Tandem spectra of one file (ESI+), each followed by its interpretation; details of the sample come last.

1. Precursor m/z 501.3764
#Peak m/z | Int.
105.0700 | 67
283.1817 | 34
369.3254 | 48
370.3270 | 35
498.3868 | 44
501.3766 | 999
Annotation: Best ion formula, uncertain: C26H54NaO7+. Another ion of the same compound would help confirm this. Retention 7.8 min.

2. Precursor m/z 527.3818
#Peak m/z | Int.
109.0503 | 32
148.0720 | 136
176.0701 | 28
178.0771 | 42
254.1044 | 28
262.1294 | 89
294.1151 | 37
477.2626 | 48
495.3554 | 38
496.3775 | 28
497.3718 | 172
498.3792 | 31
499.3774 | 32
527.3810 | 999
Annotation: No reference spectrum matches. No formula scored well. Losses from the precursor: CH2O to 497.3718, CH4O to 495.3554. Retention 7.9 min.

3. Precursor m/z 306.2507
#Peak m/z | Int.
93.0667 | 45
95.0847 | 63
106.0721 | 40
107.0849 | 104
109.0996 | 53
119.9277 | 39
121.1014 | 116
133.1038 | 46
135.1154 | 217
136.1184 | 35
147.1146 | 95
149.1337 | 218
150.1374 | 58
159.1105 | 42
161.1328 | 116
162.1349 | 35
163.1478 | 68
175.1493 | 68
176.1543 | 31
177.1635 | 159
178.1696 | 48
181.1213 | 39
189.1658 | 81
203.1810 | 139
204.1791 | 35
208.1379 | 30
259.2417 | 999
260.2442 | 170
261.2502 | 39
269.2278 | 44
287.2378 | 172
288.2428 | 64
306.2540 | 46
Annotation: A weak lead: FA 20:4, C20H32O2, [M+H]+. The selected precursor is its M+1 isotope peak. Retention 8.1 min.

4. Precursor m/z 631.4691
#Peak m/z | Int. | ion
105.0693 | 56 | C8H9+
133.0828 | 41 | 
188.1143 | 50 | 
327.2289 | 999 | C20H32NaO2+
328.2336 | 192 | 
345.2405 | 277 | 
346.2450 | 149 | 
378.2585 | 54 | 
396.2845 | 35 | 
611.4440 | 34 | 
627.2659 | 37 | 
628.4896 | 79 | 
629.4221 | 55 | 
631.4656 | 82 | precursor
Annotation: Best ion formula, uncertain: C40H64NaO4+. Retention 8.1 min.

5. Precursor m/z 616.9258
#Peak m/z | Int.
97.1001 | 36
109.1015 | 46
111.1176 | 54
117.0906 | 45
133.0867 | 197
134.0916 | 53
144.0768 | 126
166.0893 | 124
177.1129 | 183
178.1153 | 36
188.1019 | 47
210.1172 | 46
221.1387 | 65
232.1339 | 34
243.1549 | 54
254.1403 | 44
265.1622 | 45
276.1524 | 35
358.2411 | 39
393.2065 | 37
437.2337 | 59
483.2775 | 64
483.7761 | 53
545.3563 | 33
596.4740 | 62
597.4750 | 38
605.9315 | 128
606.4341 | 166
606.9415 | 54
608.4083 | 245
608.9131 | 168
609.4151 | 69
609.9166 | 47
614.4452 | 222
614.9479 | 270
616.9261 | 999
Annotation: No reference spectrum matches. No formula scored well. Low-mass fragments fit 133.0867 C6H13O3+, 111.1176 C8H15+, 109.1015 C8H13+, 97.1001 C7H13+. Often a marker: 133.0867 (polyethylene glycol unit); isomers are possible. Retention 8.5 min.

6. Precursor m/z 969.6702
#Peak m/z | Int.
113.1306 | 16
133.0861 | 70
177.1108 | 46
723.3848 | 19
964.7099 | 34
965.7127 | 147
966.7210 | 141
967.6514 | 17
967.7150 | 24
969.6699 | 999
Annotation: Best ion formula, uncertain: C48H98NaO17+. Another ion of the same compound would help confirm this. Retention 8.6 min.

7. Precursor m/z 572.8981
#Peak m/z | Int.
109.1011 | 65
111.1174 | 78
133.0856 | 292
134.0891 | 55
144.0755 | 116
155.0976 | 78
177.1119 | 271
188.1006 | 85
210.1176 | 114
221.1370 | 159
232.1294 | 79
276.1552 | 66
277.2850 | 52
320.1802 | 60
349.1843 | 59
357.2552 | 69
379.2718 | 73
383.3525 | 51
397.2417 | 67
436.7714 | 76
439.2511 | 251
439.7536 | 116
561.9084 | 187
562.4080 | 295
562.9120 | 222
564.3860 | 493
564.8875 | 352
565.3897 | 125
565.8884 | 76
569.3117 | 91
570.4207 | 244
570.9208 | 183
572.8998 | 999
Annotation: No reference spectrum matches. No formula scored well. Low-mass fragments fit 111.1174 C8H15+, 109.1011 C8H13+. Retention 8.6 min.

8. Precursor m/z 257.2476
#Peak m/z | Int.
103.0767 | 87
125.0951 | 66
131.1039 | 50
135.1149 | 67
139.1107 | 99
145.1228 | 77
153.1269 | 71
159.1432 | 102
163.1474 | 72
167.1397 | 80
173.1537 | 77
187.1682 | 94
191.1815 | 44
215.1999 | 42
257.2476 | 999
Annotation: Ion C16H33O2+, likely [M+H]+ of C16H32O2; structure open. Retention 8.7 min.

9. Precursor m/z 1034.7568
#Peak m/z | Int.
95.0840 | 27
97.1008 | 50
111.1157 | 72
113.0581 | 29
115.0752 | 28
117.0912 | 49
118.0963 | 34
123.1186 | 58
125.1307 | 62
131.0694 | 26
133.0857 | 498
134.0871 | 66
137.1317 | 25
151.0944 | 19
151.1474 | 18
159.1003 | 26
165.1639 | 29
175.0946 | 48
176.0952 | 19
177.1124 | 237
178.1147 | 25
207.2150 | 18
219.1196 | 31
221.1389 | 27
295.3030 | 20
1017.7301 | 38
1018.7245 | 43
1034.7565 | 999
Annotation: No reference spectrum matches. No formula scored well. Low-mass fragments fit 165.1639 C12H21+, 137.1317 C10H17+, 111.1157 C8H15+, 97.1008 C7H13+. Retention 8.8 min.

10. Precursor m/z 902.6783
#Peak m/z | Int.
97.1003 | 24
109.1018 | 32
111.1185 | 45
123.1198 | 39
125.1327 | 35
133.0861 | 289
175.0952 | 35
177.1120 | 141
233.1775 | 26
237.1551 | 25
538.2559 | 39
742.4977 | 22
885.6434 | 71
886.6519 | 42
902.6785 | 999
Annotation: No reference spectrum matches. No formula scored well. Low-mass fragments fit 125.1327 C9H17+, 109.1018 C8H13+, 97.1003 C7H13+. Retention 8.9 min.

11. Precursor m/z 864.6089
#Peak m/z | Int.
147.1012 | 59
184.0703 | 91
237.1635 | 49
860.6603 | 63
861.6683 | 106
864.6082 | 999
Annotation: Best ion formula, uncertain: C49H87NO9P+. Retention 8.9 min.

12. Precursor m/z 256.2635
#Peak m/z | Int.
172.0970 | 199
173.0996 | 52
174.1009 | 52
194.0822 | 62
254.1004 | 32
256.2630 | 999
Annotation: Best ion formula, uncertain: C16H34NO+. Retention 9.2 min.

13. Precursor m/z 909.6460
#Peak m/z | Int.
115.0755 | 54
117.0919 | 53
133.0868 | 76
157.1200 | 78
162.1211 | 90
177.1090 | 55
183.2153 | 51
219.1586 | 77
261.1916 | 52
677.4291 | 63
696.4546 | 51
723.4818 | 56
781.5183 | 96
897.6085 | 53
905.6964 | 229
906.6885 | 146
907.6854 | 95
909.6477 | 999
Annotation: Best ion formula, uncertain: C46H94NaO15+. Another ion of the same compound would help confirm this. Retention 9.8 min.

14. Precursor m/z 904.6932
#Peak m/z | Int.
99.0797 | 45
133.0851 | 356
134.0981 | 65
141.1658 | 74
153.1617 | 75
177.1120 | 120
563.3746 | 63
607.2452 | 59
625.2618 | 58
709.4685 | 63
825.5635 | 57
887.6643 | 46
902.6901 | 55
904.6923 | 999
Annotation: Best ion formula, uncertain: C46H98NO15+. This scan alone may not settle the call. Retention 9.8 min.

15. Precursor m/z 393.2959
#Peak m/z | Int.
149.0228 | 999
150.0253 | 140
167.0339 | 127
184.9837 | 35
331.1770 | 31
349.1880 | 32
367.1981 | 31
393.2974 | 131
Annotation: Ion C22H42NaO4+, likely [M+Na]+ of C22H42O4; structure open. Retention 10.0 min.

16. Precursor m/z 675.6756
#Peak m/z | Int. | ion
111.1159 | 45 | C8H15+
125.1359 | 33 | 
128.1091 | 40 | 
135.1148 | 41 | 
137.1324 | 41 | C10H17+
140.1132 | 33 | 
142.1232 | 38 | 
156.1356 | 38 | 
161.1127 | 32 | 
163.1468 | 30 | 
268.2655 | 54 | 
303.3029 | 107 | C22H39+
321.3136 | 66 | C22H41O+
322.3148 | 44 | 
338.3418 | 999 | C22H44NO+
339.3441 | 378 | 
340.3474 | 79 | 
672.4572 | 39 | 
673.4704 | 30 | 
Annotation: Probably FA 22:1 amide, C22H43NO, as [2M+H]+. Another ion of the same compound would help confirm this. Retention 10.1 min.

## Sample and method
Species: Cyanobacteria
Mass spectrometer: maXis
Study: Cyanobacteria Plate 32 33 34
